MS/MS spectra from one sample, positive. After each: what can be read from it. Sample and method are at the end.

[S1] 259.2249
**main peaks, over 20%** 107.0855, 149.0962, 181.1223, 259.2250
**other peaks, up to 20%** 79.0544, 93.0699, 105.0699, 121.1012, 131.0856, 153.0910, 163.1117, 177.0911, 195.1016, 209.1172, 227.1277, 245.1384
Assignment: Formula: undetermined. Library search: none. tR 7.3 min.

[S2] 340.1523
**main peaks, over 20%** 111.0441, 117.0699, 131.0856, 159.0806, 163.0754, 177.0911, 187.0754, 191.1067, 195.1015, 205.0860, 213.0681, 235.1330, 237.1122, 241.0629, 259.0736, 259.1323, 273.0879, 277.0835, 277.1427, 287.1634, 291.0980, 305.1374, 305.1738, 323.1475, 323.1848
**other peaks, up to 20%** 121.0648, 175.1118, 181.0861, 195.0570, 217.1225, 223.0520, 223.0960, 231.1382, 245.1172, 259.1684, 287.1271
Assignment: Tentative composition C14H27ClNO6+. tR 7.0 min.
Peak formulas, by exact mass: 111.0441: C6H7O2+; 117.0699: C9H9+; 121.0648: C8H9O+; 131.0856: C10H11+; 159.0806: C11H11O+; 163.0754: C10H11O2+; 175.1118: C12H15O+; 177.0911: C11H13O2+; 181.0861: C10H13O3+; 187.0754: C12H11O2+; 191.1067: C12H15O2+; 195.0570: C11H12ClO+; 195.1015: C11H15O3+; 213.0681: C11H14ClO2+; 223.0520: C12H12ClO2+; 235.1330: C14H19O3+; 241.0629: C12H14ClO3+; 259.0736: C12H16ClO4+; 277.0835: C12H18ClO5+

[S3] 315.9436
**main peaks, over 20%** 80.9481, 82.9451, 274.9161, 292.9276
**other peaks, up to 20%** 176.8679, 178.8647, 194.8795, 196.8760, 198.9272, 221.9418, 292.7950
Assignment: Reads as inorganic or metal-containing ion. tR 0.6 min.

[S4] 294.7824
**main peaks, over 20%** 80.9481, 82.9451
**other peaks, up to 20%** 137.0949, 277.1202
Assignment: Reads as inorganic or metal-containing ion. tR 0.7 min.

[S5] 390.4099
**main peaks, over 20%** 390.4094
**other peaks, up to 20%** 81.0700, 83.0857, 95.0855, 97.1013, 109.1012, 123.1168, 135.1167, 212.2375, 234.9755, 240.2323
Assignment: By mass alone: 123.1168 C9H15+, 109.1012 C8H13+, 97.1013 C7H13+, 95.0855 C7H11+, 83.0857 C6H11+, 81.0700 C6H9+. Formula: undetermined. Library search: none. tR 10.4 min.

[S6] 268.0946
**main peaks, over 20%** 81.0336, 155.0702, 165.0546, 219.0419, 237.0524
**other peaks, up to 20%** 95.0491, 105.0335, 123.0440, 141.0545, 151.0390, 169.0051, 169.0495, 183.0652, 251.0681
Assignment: Precursor loses NH3 to 251.0681, CH5N to 237.0524. Ranked ion formulas (unconfirmed): C9H19NO6P+ 0.77; C11H19KNO4+ 0.09. Assuming C9H19NO6P+: peaks explained: 251.0681 C9H16O6P+, 237.0524 C8H14O6P+, 219.0419 C8H12O5P+, 169.0051 C7H6O3P+, 165.0546 C9H9O3+, 155.0702 C8H11O3+, 151.0390 C8H7O3+, 141.0545 C7H9O3+, 123.0440 C7H7O2+, 105.0335 C7H5O+, 95.0491 C6H7O+, 81.0336 C5H5O+. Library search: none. tR 6.9 min.

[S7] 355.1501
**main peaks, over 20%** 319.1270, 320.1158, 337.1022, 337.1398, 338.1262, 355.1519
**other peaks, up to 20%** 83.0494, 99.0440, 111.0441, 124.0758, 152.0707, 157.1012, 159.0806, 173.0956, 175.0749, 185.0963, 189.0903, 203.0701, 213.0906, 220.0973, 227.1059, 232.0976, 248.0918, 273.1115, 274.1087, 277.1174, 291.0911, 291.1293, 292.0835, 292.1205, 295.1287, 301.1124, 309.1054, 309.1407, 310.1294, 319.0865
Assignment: Tentative composition C16H23N2O7+. This ion alone may not settle the call. tR 2.3 min.
Peak formulas, by exact mass: 83.0494: C5H7O+; 99.0440: C5H7O2+; 111.0441: C6H7O2+; 124.0758: C7H10NO+; 152.0707: C8H10NO2+; 157.1012: C12H13+; 159.0806: C11H11O+; 173.0956: C12H13O+; 175.0749: C11H11O2+; 185.0963: C13H13O+; 189.0903: C12H13O2+; 203.0701: C12H11O3+; 213.0906: C14H13O2+; 220.0973: C12H14NO3+; 227.1059: C15H15O2+; 232.0976: C13H14NO3+; 248.0918: C13H14NO4+; 295.1287: C14H19N2O5+; 310.1294: C15H20NO6+; 337.1398: C16H21N2O6+; 355.1519: precursor

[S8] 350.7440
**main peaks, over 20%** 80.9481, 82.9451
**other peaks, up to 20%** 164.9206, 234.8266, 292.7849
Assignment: Reads as inorganic or metal-containing ion. tR 0.7 min.

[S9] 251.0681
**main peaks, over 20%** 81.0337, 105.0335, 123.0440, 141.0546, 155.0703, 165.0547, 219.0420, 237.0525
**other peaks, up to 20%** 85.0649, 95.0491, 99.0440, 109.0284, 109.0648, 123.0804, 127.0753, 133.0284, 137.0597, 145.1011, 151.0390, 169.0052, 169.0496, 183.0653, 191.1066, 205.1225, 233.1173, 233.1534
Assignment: Ion C10H16ClO5+, likely [M+H]+ of C10H15ClO5; structure open. tR 6.9 min.
Peak formulas, by exact mass: 81.0337: C5H5O+; 85.0649: C5H9O+; 95.0491: C6H7O+; 99.0440: C5H7O2+; 105.0335: C7H5O+; 109.0284: C6H5O2+; 109.0648: C7H9O+; 123.0440: C7H7O2+; 123.0804: C8H11O+; 127.0753: C7H11O2+; 133.0284: C8H5O2+; 137.0597: C8H9O2+; 141.0546: C7H9O3+; 151.0390: C8H7O3+; 155.0703: C8H11O3+; 165.0547: C9H9O3+; 169.0052: C8H6ClO2+; 169.0496: C8H9O4+; 183.0653: C9H11O4+; 219.0420: C9H12ClO4+; 237.0525: C9H14ClO5+

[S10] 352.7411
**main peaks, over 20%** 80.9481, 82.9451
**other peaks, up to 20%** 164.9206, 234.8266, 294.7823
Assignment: Reads as inorganic or metal-containing ion. tR 0.8 min.

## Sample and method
Source given for the study: environmental samples
Mass spectrometer: Q Exactive
Study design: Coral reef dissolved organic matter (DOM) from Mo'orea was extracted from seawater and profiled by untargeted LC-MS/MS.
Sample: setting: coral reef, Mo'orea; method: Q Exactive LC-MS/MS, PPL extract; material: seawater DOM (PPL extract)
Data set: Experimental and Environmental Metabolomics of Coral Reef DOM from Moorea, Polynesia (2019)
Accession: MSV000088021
